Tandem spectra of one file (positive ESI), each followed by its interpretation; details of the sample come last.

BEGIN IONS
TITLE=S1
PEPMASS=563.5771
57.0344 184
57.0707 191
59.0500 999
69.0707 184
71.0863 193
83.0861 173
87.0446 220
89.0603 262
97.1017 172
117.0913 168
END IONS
By mass alone: 117.0913 C6H13O2+, 97.1017 C7H13+, 89.0603 C4H9O2+, 87.0446 C4H7O2+, 83.0861 C6H11+, 71.0863 C5H11+, 69.0707 C5H9+, 59.0500 C3H7O+, 57.0707 C4H9+, 57.0344 C3H5O+. Commonly read as 89.0603 (polyethylene glycol unit), though other structures fit. No confident formula. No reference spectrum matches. Elutes at 33.9 min.

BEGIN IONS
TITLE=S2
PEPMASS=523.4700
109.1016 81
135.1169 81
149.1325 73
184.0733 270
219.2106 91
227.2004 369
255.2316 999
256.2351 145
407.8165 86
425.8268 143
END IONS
By mass alone: 149.1325 C11H17+, 135.1169 C10H15+, 109.1016 C8H13+. No confident formula. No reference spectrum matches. Elutes at 33.9 min.

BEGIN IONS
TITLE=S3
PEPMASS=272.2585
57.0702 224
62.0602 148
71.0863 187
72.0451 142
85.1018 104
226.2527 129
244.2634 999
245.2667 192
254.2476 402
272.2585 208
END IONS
By mass alone: 85.1018 C6H13+, 72.0451 C3H6NO+, 71.0863 C5H11+, 62.0602 C2H8NO+, 57.0702 C4H9+. No confident formula. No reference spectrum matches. Elutes at 33.9 min.

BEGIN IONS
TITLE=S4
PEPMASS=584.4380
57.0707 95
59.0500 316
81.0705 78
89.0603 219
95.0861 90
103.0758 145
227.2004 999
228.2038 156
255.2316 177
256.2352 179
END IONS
By mass alone: 103.0758 C5H11O2+, 95.0861 C7H11+, 89.0603 C4H9O2+, 81.0705 C6H9+, 59.0500 C3H7O+, 57.0707 C4H9+. Commonly read as 89.0603 (polyethylene glycol unit), though other structures fit. No confident formula. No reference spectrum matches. Elutes at 33.9 min.

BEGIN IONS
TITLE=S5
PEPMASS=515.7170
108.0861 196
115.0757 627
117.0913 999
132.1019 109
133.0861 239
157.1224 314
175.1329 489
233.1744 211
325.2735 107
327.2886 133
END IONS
By mass alone: 117.0913 C6H13O2+, 115.0757 C6H11O2+. No confident formula. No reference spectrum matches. Elutes at 33.9 min.

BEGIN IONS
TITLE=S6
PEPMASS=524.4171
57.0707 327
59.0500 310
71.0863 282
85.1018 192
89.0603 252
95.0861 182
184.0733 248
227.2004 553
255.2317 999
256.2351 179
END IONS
By mass alone: 95.0861 C7H11+, 89.0603 C4H9O2+, 85.1018 C6H13+, 71.0863 C5H11+, 59.0500 C3H7O+, 57.0707 C4H9+. Commonly read as 89.0603 (polyethylene glycol unit), though other structures fit. No confident formula. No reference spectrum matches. Elutes at 33.9 min.

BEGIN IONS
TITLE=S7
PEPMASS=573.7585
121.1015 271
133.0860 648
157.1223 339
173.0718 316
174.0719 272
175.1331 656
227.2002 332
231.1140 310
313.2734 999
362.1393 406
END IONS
By mass alone: 121.1015 C9H13+. No confident formula. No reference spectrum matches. Elutes at 33.9 min.

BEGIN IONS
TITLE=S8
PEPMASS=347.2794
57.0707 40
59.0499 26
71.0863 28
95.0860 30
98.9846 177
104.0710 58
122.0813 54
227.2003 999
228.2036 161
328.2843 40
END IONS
By mass alone: 122.0813 C4H12NO3+, 104.0710 C4H10NO2+. No confident formula. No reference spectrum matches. Elutes at 33.9 min.

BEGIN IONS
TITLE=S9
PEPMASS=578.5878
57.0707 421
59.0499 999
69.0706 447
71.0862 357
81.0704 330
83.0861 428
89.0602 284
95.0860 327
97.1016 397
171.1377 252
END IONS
By mass alone: 97.1016 C7H13+, 95.0860 C7H11+, 89.0602 C4H9O2+, 83.0861 C6H11+, 81.0704 C6H9+, 71.0862 C5H11+, 69.0706 C5H9+, 59.0499 C3H7O+, 57.0707 C4H9+. Commonly read as 89.0602 (polyethylene glycol unit), though other structures fit. No confident formula. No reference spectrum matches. Elutes at 33.9 min.

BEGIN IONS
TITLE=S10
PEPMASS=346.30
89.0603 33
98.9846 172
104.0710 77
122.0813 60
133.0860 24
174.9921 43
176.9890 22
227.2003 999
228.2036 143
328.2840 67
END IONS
By mass alone: 122.0813 C4H12NO3+, 104.0710 C4H10NO2+. No confident formula. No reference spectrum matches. Elutes at 33.9 min.

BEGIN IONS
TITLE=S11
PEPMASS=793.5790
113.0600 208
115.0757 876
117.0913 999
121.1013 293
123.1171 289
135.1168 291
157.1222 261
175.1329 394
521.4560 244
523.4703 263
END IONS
By mass alone: 135.1168 C10H15+, 123.1171 C9H15+, 121.1013 C9H13+, 117.0913 C6H13O2+, 115.0757 C6H11O2+, 113.0600 C6H9O2+. No confident formula. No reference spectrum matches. Elutes at 34.0 min.

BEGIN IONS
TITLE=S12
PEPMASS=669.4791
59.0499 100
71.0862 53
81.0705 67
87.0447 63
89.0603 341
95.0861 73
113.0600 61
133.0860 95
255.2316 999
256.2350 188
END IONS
By mass alone: 113.0600 C6H9O2+, 95.0861 C7H11+, 89.0603 C4H9O2+, 87.0447 C4H7O2+, 81.0705 C6H9+, 71.0862 C5H11+, 59.0499 C3H7O+. Commonly read as 89.0603 (polyethylene glycol unit), though other structures fit. No confident formula. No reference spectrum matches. Elutes at 34.0 min.

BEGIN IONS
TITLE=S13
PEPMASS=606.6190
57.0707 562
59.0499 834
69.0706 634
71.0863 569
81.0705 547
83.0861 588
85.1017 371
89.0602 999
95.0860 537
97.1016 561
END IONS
By mass alone: 97.1016 C7H13+, 95.0860 C7H11+, 89.0602 C4H9O2+, 85.1017 C6H13+, 83.0861 C6H11+, 81.0705 C6H9+, 71.0863 C5H11+, 69.0706 C5H9+, 59.0499 C3H7O+, 57.0707 C4H9+. Commonly read as 89.0602 (polyethylene glycol unit), though other structures fit. No confident formula. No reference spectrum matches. Elutes at 34.0 min.

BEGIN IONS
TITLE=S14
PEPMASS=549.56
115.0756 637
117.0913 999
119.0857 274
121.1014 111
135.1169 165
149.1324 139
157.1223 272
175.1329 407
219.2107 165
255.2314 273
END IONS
By mass alone: 149.1324 C11H17+, 135.1169 C10H15+, 121.1014 C9H13+, 119.0857 C9H11+, 117.0913 C6H13O2+, 115.0756 C6H11O2+. No confident formula. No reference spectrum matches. Elutes at 34.0 min.

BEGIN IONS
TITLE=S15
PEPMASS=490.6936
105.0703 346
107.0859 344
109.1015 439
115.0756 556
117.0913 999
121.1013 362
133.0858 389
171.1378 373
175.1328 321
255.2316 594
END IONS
By mass alone: 121.1013 C9H13+, 117.0913 C6H13O2+, 115.0756 C6H11O2+, 109.1015 C8H13+, 107.0859 C8H11+, 105.0703 C8H9+. No confident formula. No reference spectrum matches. Elutes at 34.0 min.

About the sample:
Organism: Theonella swinhoei
Instrument: Q Exactive
Preparation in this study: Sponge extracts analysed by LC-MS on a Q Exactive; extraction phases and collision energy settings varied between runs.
Dataset: Theonella swinhoei (white chemotype)
